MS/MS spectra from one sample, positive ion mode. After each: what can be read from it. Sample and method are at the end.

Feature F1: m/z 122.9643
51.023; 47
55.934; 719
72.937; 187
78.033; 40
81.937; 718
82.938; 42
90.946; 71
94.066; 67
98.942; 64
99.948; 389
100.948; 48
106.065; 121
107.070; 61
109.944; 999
Likely inorganic or metal-containing ion. (p = 0.80). Observed at 27.4 min.

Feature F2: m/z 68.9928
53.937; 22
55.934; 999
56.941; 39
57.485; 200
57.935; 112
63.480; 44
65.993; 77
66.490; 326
Likely inorganic or metal-containing ion. (p = 0.80). Observed at 27.4 min.

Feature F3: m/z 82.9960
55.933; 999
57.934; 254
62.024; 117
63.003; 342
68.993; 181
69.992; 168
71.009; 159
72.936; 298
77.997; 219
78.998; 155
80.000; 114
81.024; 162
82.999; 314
Likely inorganic or metal-containing ion. A better scan would help confirm this. (p = 0.78). Observed at 27.4 min.

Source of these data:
Source: Pseudomonas aeruginosa
Instrument: timsTOF Pro
Preparation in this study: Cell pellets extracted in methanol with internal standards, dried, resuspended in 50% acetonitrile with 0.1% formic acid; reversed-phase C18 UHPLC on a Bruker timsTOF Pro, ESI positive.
Sample: strain: isolate F2165; extract: methanol; time: grown to OD600 about 2; material: bacterial cell pellet; medium: LB medium; method: reversed-phase C18 LC-MS, ESI positive, timsTOF Pro
Study: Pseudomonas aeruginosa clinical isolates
Keywords: Pseudomonas aeruginosa
